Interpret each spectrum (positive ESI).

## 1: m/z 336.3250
336.3254|95.8[C22H42NO+ precursor] 319.2986|100.0[C22H39O+] 301.2881|57.5[C22H37+] 175.1474|8.3[C13H19+] 163.1477|7.5[C12H19+] 161.1321|8.6[C12H17+] 149.1321|8.7[C11H17+] 142.1222|7.9[C8H16NO+] 137.1321|8.5[C10H17+] 135.1164|10.7[C10H15+] 128.1066|10.4[C7H14NO+] 123.1165|16.0[C9H15+] 121.1009|9.2[C9H13+] 114.0911|10.6[C6H12NO+] 111.1166|8.9[C8H15+] 109.1009|21.1[C8H13+] 97.1010|15.6[C7H13+] 95.0853|22.0[C7H11+]
Interpretation: Tentatively the lipid FA 22:2 amide (C22H41NO, [M+H]+). Estimated probability 0.81. RT = 1538 s

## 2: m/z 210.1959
210.1949|21.3[C12H24N3+ precursor] 193.1693|10.6[C12H21N2+] 192.1374|5.5 178.1220|2.7 168.1377|3.0 164.1067|7.2 153.1382|100.0[C9H17N2+] 153.1091|2.6 151.1229|3.6 150.1273|5.1[C10H16N+] 150.0906|3.2 149.1194|5.6 148.1116|6.4 138.1273|32.3[C9H16N+] 136.1119|2.3 113.1071|9.9[C6H13N2+] 98.0962|15.4[C6H12N+] 96.0805|4.3[C6H10N+]
Interpretation: Likely formula C12H23N3 ([M+H]+, ion C12H24N3+). Estimated probability 0.85. RT = 1563 s

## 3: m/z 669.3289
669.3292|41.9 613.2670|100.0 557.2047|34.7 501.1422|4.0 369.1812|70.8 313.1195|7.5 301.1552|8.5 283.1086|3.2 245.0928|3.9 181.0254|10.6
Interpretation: Neutral losses: C4H8 to 613.2670. Ranked ion formulas (unconfirmed): C41H46N2NaO5+ (score 0.15, explains 100%). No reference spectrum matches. RT = 1578 s

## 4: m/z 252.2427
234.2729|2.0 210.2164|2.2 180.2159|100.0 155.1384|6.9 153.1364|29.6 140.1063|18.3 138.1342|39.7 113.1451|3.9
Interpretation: Ion formula C15H30N3+; adduct and structure open. A better scan would help confirm this. Much of the strong signal is not assigned to this ion. RT = 1493 s

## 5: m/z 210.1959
210.1946|19.3[C12H24N3+ precursor] 193.1693|9.8[C12H21N2+] 192.1374|6.0 178.1222|3.2 168.1377|3.0 164.1067|7.4 153.1383|100.0[C9H17N2+] 151.1229|3.3 150.1272|5.0[C10H16N+] 150.0907|4.0 149.1197|5.5 148.1117|7.4 138.1274|27.2[C9H16N+] 136.1121|2.0 113.1071|8.2[C6H13N2+] 98.0962|13.5[C6H12N+] 96.0807|3.3
Interpretation: Likely formula C12H23N3 ([M+H]+, ion C12H24N3+). Estimated probability 0.85. RT = 1502 s

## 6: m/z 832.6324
745.4729|17.6 359.0286|3.2 355.0666|10.8 299.0608|3.3 285.0098|3.6 239.0957|3.7 227.2003|3.2 221.0844|5.7 193.8475|2.6 184.0712|4.2 177.1115|24.5[C8H17O4+] 175.0958|3.7 149.0441|4.7[C5H9O5+] 133.0855|100.0[C6H13O3+] 131.0696|5.1[C6H11O3+] 117.0908|16.7[C6H13O2+] 111.1164|5.7[C8H15+] 97.1009|7.6[C7H13+]
Interpretation: Likely formula C42H86O14 ([M+NH4]+, ion C42H90NO14+). Class: Organooxygen compounds. Estimated probability 0.89. RT = 1596 s.
Ranked candidates for C42H86O14 [M+NH4]+: CCCCCCCCCCCCCCCCOCCOCCOCCOCCOCCOCCOCCOCCOCCOCCOCCOCCOCCO 0.55 | not listed 0.45

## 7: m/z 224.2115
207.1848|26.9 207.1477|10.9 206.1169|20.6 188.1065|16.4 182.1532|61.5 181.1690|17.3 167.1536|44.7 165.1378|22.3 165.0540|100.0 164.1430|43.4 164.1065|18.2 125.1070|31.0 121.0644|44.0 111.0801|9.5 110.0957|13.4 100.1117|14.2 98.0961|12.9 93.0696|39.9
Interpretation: Tentative composition C13H26N3+. This spectrum alone may not be enough to confirm it. RT = 1600 s

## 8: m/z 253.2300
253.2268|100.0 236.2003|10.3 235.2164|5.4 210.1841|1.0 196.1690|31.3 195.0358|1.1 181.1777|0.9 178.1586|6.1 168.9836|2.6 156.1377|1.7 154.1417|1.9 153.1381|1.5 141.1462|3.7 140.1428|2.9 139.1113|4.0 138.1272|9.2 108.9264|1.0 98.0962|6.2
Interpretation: No formula scored well. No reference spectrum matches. RT = 1491 s

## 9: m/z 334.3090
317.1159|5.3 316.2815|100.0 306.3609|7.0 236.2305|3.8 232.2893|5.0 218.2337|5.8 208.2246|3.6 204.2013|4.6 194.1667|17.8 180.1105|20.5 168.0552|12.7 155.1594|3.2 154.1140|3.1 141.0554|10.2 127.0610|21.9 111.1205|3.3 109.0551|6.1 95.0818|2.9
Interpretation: Ion formula C22H40NO+; adduct and structure open. A better scan would help confirm this. Much of the strong signal is not assigned to this ion. RT = 1587 s

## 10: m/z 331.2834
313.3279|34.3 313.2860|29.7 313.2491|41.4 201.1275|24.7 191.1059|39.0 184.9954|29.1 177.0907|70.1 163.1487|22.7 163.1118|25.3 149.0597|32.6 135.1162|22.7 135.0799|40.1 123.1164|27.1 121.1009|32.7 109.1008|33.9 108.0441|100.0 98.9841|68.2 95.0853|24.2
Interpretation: Small ions: 123.1164 C9H15+, 121.1009 C9H13+, 109.1008 C8H13+, 108.0441 C6H6NO+, 95.0853 C7H11+. No formula scored well. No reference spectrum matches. RT = 1569 s

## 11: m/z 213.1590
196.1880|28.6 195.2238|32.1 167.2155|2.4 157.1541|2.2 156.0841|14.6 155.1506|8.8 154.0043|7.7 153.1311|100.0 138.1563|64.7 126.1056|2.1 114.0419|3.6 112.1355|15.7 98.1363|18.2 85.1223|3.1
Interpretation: Ion formula C11H21N2O2+; adduct and structure open. A better scan would help confirm this. Much of the strong signal is not assigned to this ion. RT = 1520 s

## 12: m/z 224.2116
207.1845|25.2[C13H23N2+] 206.1528|15.0 206.1165|35.0 182.1533|72.6 181.1697|21.5[C11H21N2+] 167.1538|87.3[C10H19N2+] 165.1385|26.8[C10H17N2+] 165.0542|100.0 164.1430|72.2[C11H18N+] 164.1064|20.8 152.1427|11.0[C10H18N+] 138.1278|11.8[C9H16N+] 125.1070|53.3[C7H13N2+] 124.1116|10.2[C8H14N+] 121.0645|31.4 100.1117|16.9[C6H14N+] 98.0963|19.4[C6H12N+] 93.0697|21.6[C7H9+]
Interpretation: Tentative composition C13H26N3+. This spectrum alone may not be enough to confirm it. Estimated probability 0.79. RT = 1533 s

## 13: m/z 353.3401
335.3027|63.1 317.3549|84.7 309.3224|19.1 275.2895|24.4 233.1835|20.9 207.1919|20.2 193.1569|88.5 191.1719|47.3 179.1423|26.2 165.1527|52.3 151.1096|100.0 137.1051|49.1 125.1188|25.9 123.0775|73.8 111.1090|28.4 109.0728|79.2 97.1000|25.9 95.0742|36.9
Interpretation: Ion formula C23H45O2+; adduct and structure open. A better scan would help confirm this. Much of the strong signal is not assigned to this ion. RT = 1488 s

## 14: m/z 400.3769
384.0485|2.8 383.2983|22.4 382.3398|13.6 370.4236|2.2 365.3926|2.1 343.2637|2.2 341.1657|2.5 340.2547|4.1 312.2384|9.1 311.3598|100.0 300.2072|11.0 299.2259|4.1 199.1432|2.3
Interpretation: Tentative composition C24H50NO3+. Much of the strong signal is not assigned to this ion. RT = 1610 s

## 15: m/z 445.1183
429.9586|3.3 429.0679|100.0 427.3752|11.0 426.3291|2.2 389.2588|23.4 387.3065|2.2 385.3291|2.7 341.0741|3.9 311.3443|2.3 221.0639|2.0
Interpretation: Likely siloxane background ion. A better scan would help confirm this. Estimated probability 0.93. RT = 1602 s

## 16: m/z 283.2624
283.2628|100.0[C18H35O2+ precursor] 266.2556|11.2 265.2520|25.1[C18H33O+] 248.2451|11.9 247.2418|9.0[C18H31+] 163.1480|4.6 149.1322|7.1[C11H17+] 135.1166|8.7[C10H15+] 125.0957|3.7[C8H13O+] 123.1165|6.4[C9H15+] 121.1011|6.9[C9H13+] 114.0913|5.6 111.1167|7.1[C8H15+] 111.0803|3.8[C7H11O+] 109.1011|11.3[C8H13+] 107.0855|3.9[C8H11+] 97.1011|9.9[C7H13+] 95.0855|12.7[C7H11+]
Interpretation: Likely formula C18H34O2 ([M+H]+, ion C18H35O2+). Estimated probability 0.88. RT = 1539 s

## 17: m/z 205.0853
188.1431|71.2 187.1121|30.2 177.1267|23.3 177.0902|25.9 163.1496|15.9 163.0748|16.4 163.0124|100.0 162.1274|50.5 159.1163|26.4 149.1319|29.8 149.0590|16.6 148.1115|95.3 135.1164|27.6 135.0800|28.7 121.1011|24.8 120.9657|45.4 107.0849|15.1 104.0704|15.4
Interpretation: Tentative composition C12H13O3+. This spectrum alone may not be enough to confirm it. RT = 1553 s

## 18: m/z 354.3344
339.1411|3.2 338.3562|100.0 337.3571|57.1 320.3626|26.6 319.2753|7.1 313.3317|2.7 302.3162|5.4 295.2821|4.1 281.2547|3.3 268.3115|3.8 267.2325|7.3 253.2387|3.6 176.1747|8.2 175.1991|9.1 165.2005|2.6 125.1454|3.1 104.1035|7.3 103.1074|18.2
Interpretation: Tentative composition C22H44NO2+. Much of the strong signal is not assigned to this ion. RT = 1521 s

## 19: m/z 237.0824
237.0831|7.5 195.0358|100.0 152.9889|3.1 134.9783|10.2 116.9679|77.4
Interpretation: Reads as calcium adduct ion (CaC8H21O3S+). Estimated probability 0.93. RT = 1563 s

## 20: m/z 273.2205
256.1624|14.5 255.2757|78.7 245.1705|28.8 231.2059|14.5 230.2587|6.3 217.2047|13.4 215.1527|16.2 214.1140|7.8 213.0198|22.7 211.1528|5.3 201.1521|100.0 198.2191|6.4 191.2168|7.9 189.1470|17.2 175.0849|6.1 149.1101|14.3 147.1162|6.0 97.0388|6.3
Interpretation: Small ions: 147.1162 C11H15+. No formula scored well. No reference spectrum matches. RT = 1507 s

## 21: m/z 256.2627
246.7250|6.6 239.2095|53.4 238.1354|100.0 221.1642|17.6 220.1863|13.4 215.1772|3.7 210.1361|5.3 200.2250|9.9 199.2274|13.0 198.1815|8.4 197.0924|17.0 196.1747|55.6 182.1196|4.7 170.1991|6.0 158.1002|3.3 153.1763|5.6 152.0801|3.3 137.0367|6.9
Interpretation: Tentative composition C16H34NO+. Much of the strong signal is not assigned to this ion. RT = 1558 s

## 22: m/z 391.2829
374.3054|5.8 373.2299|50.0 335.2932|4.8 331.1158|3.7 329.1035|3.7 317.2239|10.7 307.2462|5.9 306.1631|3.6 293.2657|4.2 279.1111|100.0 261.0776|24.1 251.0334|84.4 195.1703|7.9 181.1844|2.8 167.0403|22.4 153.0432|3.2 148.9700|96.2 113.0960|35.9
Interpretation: Tentative composition C24H39O4+. Much of the strong signal is not assigned to this ion. RT = 1573 s

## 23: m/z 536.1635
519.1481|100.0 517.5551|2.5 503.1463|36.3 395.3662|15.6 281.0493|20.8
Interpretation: Likely siloxane background ion. A better scan would help confirm this. Estimated probability 0.93. RT = 1556 s

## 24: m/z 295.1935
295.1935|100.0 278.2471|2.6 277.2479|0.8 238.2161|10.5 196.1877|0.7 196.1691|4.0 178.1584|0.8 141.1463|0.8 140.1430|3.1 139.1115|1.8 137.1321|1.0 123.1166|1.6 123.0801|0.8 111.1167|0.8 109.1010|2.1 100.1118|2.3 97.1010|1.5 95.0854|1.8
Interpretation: Small ions: 140.1430 C9H18N+, 137.1321 C10H17+, 123.1166 C9H15+, 111.1167 C8H15+, 109.1010 C8H13+, 100.1118 C6H14N+, 97.1010 C7H13+, 95.0854 C7H11+. No formula scored well. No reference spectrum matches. RT = 1551 s

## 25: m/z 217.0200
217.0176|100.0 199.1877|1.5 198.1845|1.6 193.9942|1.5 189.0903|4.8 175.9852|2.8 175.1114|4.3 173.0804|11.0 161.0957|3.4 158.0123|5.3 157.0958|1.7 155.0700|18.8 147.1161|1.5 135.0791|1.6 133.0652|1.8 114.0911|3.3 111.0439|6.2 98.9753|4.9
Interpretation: No formula scored well. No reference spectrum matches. RT = 1550 s

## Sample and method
Organism: Homo sapiens
Mass spectrometer: LTQ Orbitrap Velos
This injection: time: 12 h; extract: MPLEx chloroform/methanol, organic phase; method: lipidomics, positive mode, LTQ Orbitrap Velos, HSS T3 column; material: primary human airway epithelial cells; treatment: mock infection
Title: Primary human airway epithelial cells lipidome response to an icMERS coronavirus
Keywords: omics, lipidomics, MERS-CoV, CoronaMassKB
